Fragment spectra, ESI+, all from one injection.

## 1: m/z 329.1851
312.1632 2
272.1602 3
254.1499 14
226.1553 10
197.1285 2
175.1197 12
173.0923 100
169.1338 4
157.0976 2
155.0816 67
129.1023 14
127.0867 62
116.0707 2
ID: By mass alone: 173.0923 C7H13N2O3+, 129.1023 C6H13N2O+. Formula candidates: C19H25N2O3+ (score 0.44, explains 68%). Elutes at 31 s.

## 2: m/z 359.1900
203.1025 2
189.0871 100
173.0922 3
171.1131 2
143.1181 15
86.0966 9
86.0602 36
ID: By mass alone: 143.1181 C7H15N2O+, 86.0966 C5H12N+, 86.0602 C4H8NO+. Elutes at 31 s.

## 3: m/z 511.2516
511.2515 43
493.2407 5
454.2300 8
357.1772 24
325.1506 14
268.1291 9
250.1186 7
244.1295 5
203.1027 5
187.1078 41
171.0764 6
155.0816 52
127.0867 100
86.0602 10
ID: Tentatively CC(NC(=O)C1CCCN1C(=O)CNC(=O)C1CC(O)CN1C(=O)C1CCCN1C(=O)CN)C(=O)O or a related isomer (C22H34N6O8, [M+H]+). Likely class: Polypeptides. Estimated probability 0.62. Elutes at 31 s.
Fragment ions: 86.0602: C4H8NO+; 187.1078: C8H15N2O3+; 203.1027: C8H15N2O4+; 244.1295: C10H18N3O4+; 250.1186: C12H16N3O3+; 268.1291: C12H18N3O4+; 325.1506: C14H21N4O5+ (loss of C8H14N2O3); 357.1772: C15H25N4O6+ (loss of C7H10N2O2); 454.2300: C20H32N5O7+ (loss of C2H3NO); 493.2407: C22H33N6O7+ (loss of H2O); 511.2515: precursor
Structure candidates for C22H34N6O8 [M+H]+, most likely first: CC(NC(=O)C1CCCN1C(=O)CNC(=O)C1CC(O)CN1C(=O)C1CCCN1C(=O)CN)C(=O)O (62%); something else (38%)

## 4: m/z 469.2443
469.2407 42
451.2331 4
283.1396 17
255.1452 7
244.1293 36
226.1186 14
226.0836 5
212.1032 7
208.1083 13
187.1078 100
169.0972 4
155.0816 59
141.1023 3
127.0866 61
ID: Formula candidates: C25H33N4O5+ (score 0.47, explains 95%). Elutes at 32 s.

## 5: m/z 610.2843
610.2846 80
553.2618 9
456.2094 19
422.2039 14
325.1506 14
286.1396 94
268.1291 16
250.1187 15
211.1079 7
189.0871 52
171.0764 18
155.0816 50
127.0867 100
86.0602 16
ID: Tentatively NCC(=O)N1CCCC1C(=O)N1CC(O)CC1C(=O)NCC(=O)N1CCCC1C(=O)N1CC(O)CC1C(=O)NCC(=O)O or a related isomer (C26H39N7O10, [M+H]+). Estimated probability 0.62. Elutes at 32 s.
Fragment ions: 86.0602: C4H8NO+; 189.0871: C7H13N2O4+; 211.1079: C10H15N2O3+; 250.1187: C12H16N3O3+; 268.1291: C12H18N3O4+; 286.1396: C12H20N3O5+; 456.2094: C19H30N5O8+ (loss of C7H10N2O2); 553.2618: C24H37N6O9+ (loss of C2H3NO); 610.2846: precursor
Structure candidates for C26H39N7O10 [M+H]+, most likely first: NCC(=O)N1CCCC1C(=O)N1CC(O)CC1C(=O)NCC(=O)N1CCCC1C(=O)N1CC(O)CC1C(=O)NCC(=O)O (62%); something else (38%)

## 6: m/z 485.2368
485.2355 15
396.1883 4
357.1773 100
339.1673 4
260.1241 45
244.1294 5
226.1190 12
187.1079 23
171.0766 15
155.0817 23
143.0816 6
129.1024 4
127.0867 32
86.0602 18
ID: Likely formula C20H32N6O8 ([M+H]+, ion C20H33N6O8+). Estimated probability 0.74. Elutes at 32 s.
Fragment ions: 86.0602: C4H8NO+; 129.1024: C6H13N2O+; 143.0816: C6H11N2O2+; 187.1079: C8H15N2O3+; 226.1190: C10H16N3O3+; 244.1294: C10H18N3O4+; 260.1241: C10H18N3O5+; 357.1773: C15H25N4O6+ (loss of C5H8N2O2); 485.2355: precursor

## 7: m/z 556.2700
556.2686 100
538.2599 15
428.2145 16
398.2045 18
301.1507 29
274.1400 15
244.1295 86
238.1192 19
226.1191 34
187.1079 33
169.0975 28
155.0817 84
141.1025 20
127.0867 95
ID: Precursor loses H2O to 538.2599. By mass alone: 169.0975 C8H13N2O2+, 141.1025 C7H13N2O+. Formula candidates: C22H42N3O13+ (score 0.31, explains 93%). Elutes at 33 s.

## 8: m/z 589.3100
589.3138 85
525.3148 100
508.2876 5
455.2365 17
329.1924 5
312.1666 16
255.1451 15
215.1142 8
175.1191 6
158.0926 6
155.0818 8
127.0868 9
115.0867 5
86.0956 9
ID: Tentative composition C24H45N8O7S+. Estimated probability 0.52. Elutes at 33 s.
Fragment ions: 86.0956: C5H12N+; 115.0867: C5H11N2O+; 158.0926: C6H12N3O2+; 175.1191: C6H15N4O2+; 215.1142: C8H15N4O3+; 255.1451: C11H19N4O3+; 312.1666: C13H22N5O4+; 455.2365: C18H31N8O6+ (loss of C6H14OS); 508.2876: C23H38N7O6+ (loss of CH7NOS); 525.3148: C23H41N8O6+ (loss of CH4OS); 589.3138: precursor

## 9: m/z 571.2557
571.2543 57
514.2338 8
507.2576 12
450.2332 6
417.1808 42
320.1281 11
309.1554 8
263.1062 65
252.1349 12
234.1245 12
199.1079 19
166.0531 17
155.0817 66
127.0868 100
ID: Tentative composition C24H39N6O8S+. This spectrum alone may not be enough to confirm it. Estimated probability 0.66. Elutes at 33 s.
Fragment ions: 166.0531: C5H12NO3S+; 199.1079: C9H15N2O3+; 234.1245: C12H16N3O2+; 252.1349: C12H18N3O3+; 320.1281: C12H22N3O5S+; 417.1808: C17H29N4O6S+ (loss of C7H10N2O2); 507.2576: C23H35N6O7+ (loss of CH4OS); 514.2338: C22H36N5O7S+ (loss of C2H3NO); 571.2543: precursor

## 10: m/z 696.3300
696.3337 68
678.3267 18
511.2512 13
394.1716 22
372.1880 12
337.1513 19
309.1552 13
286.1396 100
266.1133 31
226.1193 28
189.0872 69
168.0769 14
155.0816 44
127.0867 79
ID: Likely formula C29H45N9O11 ([M+H]+, ion C29H46N9O11+). This scan alone may not settle the call. Estimated probability 0.72. Elutes at 34 s.
Fragment ions: 168.0769: C7H10N3O2+; 189.0872: C7H13N2O4+; 226.1193: C10H16N3O3+; 266.1133: C12H16N3O4+; 286.1396: C12H20N3O5+; 511.2512: C22H35N6O8+ (loss of C7H11N3O3); 696.3337: precursor
Structure candidates for C29H45N9O11 [M+H]+, most likely first: CC(NC(=O)CNC(=O)C(CCC(N)=O)NC(=O)C1CCCN1C(=O)CNC(=O)C1CC(O)CN1C(=O)C1CCCN1C(=O)CN)C(=O)O (in silico) (15%); something else (85%)

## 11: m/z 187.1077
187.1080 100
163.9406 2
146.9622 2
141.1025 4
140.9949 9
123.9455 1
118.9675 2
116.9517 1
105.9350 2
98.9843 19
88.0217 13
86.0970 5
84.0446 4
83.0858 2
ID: Ion formula C8H15N2O3+; adduct and structure open. May be an in-source fragment. Elutes at 34 s.

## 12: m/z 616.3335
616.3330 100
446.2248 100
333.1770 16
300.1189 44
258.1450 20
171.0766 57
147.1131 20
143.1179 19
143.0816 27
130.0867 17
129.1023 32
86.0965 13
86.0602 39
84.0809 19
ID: By mass alone: 147.1131 C6H15N2O2+, 143.1179 C7H15N2O+, 143.0816 C6H11N2O2+, 130.0867 C6H12NO2+, 129.1023 C6H13N2O+, 86.0965 C5H12N+, 86.0602 C4H8NO+, 84.0809 C5H10N+. Elutes at 35 s.

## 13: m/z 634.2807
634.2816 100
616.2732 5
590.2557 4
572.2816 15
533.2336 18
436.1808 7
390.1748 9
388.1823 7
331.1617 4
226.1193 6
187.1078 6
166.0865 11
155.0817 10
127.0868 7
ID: Likely formula C26H41N7O10 ([M+Na]+, ion C26H41N7NaO10+). Another ion of the same compound would help confirm this. Estimated probability 0.88. Elutes at 35 s.
Fragment ions: 166.0865: C9H12NO2+; 187.1078: C8H15N2O3+; 226.1193: C10H16N3O3+; 331.1617: C13H23N4O6+; 388.1823: C15H26N5O7+; 436.1808: C17H27N5NaO7+ (loss of C9H14N2O3); 533.2336: C22H34N6NaO8+ (loss of C4H7NO2); 572.2816: C25H39N7NaO7+ (loss of CH2O3); 634.2816: precursor

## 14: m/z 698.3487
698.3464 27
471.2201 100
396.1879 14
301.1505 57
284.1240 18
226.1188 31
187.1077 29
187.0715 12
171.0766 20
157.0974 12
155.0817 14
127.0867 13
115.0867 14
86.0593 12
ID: Likely formula C29H47N9O11 ([M+H]+, ion C29H48N9O11+). Estimated probability 0.79. Elutes at 35 s.
Fragment ions: 86.0593: C4H8NO+; 115.0867: C5H11N2O+; 157.0974: C7H13N2O2+; 187.0715: C7H11N2O4+; 187.1077: C8H15N2O3+; 226.1188: C10H16N3O3+; 284.1240: C12H18N3O5+; 471.2201: C19H31N6O8+; 698.3464: precursor

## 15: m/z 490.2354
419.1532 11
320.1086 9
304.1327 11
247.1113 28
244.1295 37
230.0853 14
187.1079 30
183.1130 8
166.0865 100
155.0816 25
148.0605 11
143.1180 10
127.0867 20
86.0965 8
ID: Formula candidates: C25H33FN3O6+ (score 0.85, explains 91%). Top candidate: [M+H]+ of C25H32FN3O6. Under C25H33FN3O6+: fragments: 247.1113 C18H15O+, 187.1079 C8H15N2O3+, 183.1130 C9H15N2O2+, 148.0605 C5H10NO4+, 143.1180 C7H15N2O+, 86.0965 C5H12N+. Elutes at 36 s.

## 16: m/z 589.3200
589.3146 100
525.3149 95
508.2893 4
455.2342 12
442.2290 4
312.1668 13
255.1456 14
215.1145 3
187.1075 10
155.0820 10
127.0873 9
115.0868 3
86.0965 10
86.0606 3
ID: By mass alone: 86.0965 C5H12N+. Elutes at 36 s.

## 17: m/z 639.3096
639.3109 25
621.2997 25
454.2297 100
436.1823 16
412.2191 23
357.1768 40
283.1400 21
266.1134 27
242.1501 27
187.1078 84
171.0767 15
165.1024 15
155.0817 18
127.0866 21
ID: Likely formula C27H42N8O10 ([M+H]+, ion C27H43N8O10+). Likely class: Polypeptides. This scan alone may not settle the call. Estimated probability 0.87. Elutes at 38 s.
Fragment ions: 165.1024: C9H13N2O+; 187.1078: C8H15N2O3+; 242.1501: C11H20N3O3+; 266.1134: C12H16N3O4+; 436.1823: C19H26N5O7+; 454.2297: C20H32N5O7+ (loss of C7H11N3O3); 621.2997: C27H41N8O9+ (loss of H2O); 639.3109: precursor
Structure candidates for C27H42N8O10 [M+H]+, most likely first: CC(NC(=O)CNC(=O)C(C)NC(=O)C1CCCN1C(=O)CNC(=O)C1CC(O)CN1C(=O)C1CCCN1C(=O)CN)C(=O)O (in silico) (12%); something else (88%)

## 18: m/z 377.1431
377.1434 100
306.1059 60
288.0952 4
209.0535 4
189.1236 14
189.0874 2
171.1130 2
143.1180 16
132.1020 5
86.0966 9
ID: Likely formula C15H22N4O6 ([M+Na]+, ion C15H22N4NaO6+). Likely class: Polypeptides. Another ion of the same compound would help confirm this. Estimated probability 0.83. Elutes at 38 s.
Fragment ions: 86.0966: C5H12N+; 132.1020: C6H14NO2+; 143.1180: C7H15N2O+; 189.1236: C8H17N2O3+ (loss of C7H5N2NaO3); 209.0535: C7H10N2NaO4+ (loss of C8H12N2O2); 288.0952: C12H15N3NaO4+ (loss of C3H7NO2); 306.1059: C12H17N3NaO5+ (loss of C3H5NO); 377.1434: precursor

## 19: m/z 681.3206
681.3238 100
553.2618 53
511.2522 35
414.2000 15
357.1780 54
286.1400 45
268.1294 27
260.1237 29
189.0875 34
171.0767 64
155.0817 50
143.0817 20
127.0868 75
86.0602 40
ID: Likely formula C29H44N8O11 ([M+H]+, ion C29H45N8O11+). Estimated probability 0.81. Elutes at 38 s.
Fragment ions: 86.0602: C4H8NO+; 143.0817: C6H11N2O2+; 260.1237: C10H18N3O5+; 268.1294: C12H18N3O4+; 286.1400: C12H20N3O5+; 553.2618: C24H37N6O9+ (loss of C5H8N2O2); 681.3238: precursor

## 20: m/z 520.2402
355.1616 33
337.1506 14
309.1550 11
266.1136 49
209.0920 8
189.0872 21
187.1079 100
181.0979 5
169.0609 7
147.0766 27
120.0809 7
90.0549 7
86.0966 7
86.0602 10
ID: By mass alone: 169.0609 C7H9N2O3+, 147.0766 C5H11N2O3+, 120.0809 C8H10N+, 90.0549 C3H8NO2+, 86.0966 C5H12N+, 86.0602 C4H8NO+. Formula candidates: C24H34N5O8+ (score 0.19, explains 96%). Elutes at 39 s.

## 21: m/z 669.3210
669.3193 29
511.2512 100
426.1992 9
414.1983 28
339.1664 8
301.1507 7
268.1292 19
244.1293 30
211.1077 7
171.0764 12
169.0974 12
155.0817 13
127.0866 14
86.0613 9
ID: By mass alone: 169.0974 C8H13N2O2+. Formula candidates: C28H45N8O11+ (score 0.13, explains 96%). Elutes at 39 s.

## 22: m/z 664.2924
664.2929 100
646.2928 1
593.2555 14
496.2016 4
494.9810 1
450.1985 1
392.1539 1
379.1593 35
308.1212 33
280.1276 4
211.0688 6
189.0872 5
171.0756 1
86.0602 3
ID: Tentative composition C29H42N7O11+. Another ion of the same compound would help confirm this. Estimated probability 0.53. Elutes at 40 s.
Fragment ions: 86.0602: C4H8NO+; 189.0872: C7H13N2O4+; 308.1212: C9H18N5O7+; 379.1593: C16H27O10+; 496.2016: C16H30N7O11+ (loss of C13H12); 593.2555: C26H37N6O10+ (loss of C3H5NO); 664.2929: precursor

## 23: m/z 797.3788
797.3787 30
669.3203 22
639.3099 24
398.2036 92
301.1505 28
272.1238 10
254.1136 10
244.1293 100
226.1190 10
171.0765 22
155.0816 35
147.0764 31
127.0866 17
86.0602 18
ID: Likely formula C33H52N10O13 ([M+H]+, ion C33H53N10O13+). Estimated probability 0.75. Elutes at 41 s.
Fragment ions: 86.0602: C4H8NO+; 147.0764: C5H11N2O3+; 226.1190: C10H16N3O3+; 244.1293: C10H18N3O4+; 254.1136: C11H16N3O4+; 272.1238: C11H18N3O5+; 639.3099: C27H43N8O10+ (loss of C6H10N2O3); 669.3203: C28H45N8O11+ (loss of C5H8N2O2); 797.3787: precursor

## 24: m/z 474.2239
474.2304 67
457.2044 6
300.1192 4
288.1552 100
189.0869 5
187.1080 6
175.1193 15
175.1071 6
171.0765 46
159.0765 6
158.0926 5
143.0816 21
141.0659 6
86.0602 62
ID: Formula candidates: C24H32N3O7+ (score 0.63, explains 86%). Top candidate: [M+H]+ of C24H31N3O7. Under C24H32N3O7+: fragments: 300.1192 C12H18N3O6+, 288.1552 C12H22N3O5+, 189.0869 C7H13N2O4+, 187.1080 C8H15N2O3+, 175.1071 C7H15N2O3+, 159.0765 C6H11N2O3+, 158.0926 C6H12N3O2+, 143.0816 C6H11N2O2+, 141.0659 C6H9N2O2+, 86.0602 C4H8NO+. Elutes at 41 s.

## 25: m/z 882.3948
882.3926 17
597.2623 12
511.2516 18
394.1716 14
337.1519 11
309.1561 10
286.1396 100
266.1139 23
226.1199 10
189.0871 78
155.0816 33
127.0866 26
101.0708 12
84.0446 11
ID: Tentative composition C36H56N11O15+. Estimated probability 0.59. Elutes at 42 s.
Fragment ions: 84.0446: C4H6NO+; 101.0708: C4H9N2O+; 189.0871: C7H13N2O4+; 226.1199: C12H18O4+•; 266.1139: C12H16N3O4+; 286.1396: C12H20N3O5+; 882.3926: precursor

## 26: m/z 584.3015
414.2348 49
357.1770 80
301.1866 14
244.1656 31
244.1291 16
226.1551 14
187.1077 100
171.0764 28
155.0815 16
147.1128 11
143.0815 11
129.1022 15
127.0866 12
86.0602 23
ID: By mass alone: 147.1128 C6H15N2O2+, 143.0815 C6H11N2O2+, 129.1022 C6H13N2O+, 86.0602 C4H8NO+. Elutes at 45 s.

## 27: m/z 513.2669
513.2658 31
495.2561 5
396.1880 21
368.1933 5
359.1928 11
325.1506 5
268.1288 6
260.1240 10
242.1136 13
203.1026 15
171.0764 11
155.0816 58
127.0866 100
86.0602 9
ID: Tentatively CC(C)C(NC(=O)C1CCCN1C(=O)CN)C(=O)NCC(=O)N1CCCC1C(=O)NC(CO)C(=O)O or a related isomer (C22H36N6O8, [M+H]+). Likely class: Polypeptides. Estimated probability 0.70. Elutes at 45 s.
Fragment ions: 86.0602: C4H8NO+; 203.1026: C8H15N2O4+; 242.1136: C10H16N3O4+; 260.1240: C10H18N3O5+; 268.1288: C12H18N3O4+; 325.1506: C14H21N4O5+ (loss of C8H16N2O3); 359.1928: C15H27N4O6+ (loss of C7H10N2O2); 368.1933: C16H26N5O5+ (loss of C6H11NO3); 396.1880: C17H26N5O6+ (loss of C5H11NO2); 495.2561: C22H35N6O7+ (loss of H2O); 513.2658: precursor
Structure candidates for C22H36N6O8 [M+H]+, most likely first: CC(C)C(NC(=O)C1CCCN1C(=O)CN)C(=O)NCC(=O)N1CCCC1C(=O)NC(CO)C(=O)O (70%); something else (30%)

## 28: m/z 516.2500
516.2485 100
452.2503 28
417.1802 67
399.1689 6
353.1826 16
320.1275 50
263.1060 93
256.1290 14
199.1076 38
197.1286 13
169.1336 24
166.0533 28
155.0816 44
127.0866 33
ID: Likely formula C22H37N5O7S ([M+H]+, ion C22H38N5O7S+). Estimated probability 0.83. Elutes at 46 s.
Fragment ions: 166.0533: C5H12NO3S+; 169.1336: C9H17N2O+; 197.1286: C10H17N2O2+; 199.1076: C9H15N2O3+; 256.1290: C11H18N3O4+; 353.1826: C16H25N4O5+ (loss of C6H13NO2S); 399.1689: C17H27N4O5S+ (loss of C5H11NO2); 417.1802: C17H29N4O6S+ (loss of C5H9NO); 452.2503: C21H34N5O6+ (loss of CH4OS); 516.2485: precursor

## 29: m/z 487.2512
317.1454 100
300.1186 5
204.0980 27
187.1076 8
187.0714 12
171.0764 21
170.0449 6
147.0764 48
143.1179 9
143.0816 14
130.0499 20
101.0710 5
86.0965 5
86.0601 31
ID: Likely formula C20H34N6O8 ([M+H]+, ion C20H35N6O8+). This scan alone may not settle the call. Estimated probability 0.77. Elutes at 46 s.
Fragment ions: 86.0601: C4H8NO+; 86.0965: C5H12N+; 101.0710: C4H9N2O+; 130.0499: C5H8NO3+; 143.0816: C6H11N2O2+; 143.1179: C7H15N2O+; 147.0764: C5H11N2O3+; 170.0449: C7H8NO4+; 187.0714: C7H11N2O4+; 187.1076: C8H15N2O3+; 204.0980: C7H14N3O4+; 300.1186: C12H18N3O6+ (loss of C8H17N3O2); 317.1454: C12H21N4O6+ (loss of C8H14N2O2)

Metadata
Source: Bacillus
Mass spectrometer: Q Exactive
Preparation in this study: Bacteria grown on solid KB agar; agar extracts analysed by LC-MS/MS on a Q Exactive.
Sample metadata: time: 48 h
Dataset: Pseud Bac interaction
Keywords: Bacterial interactions
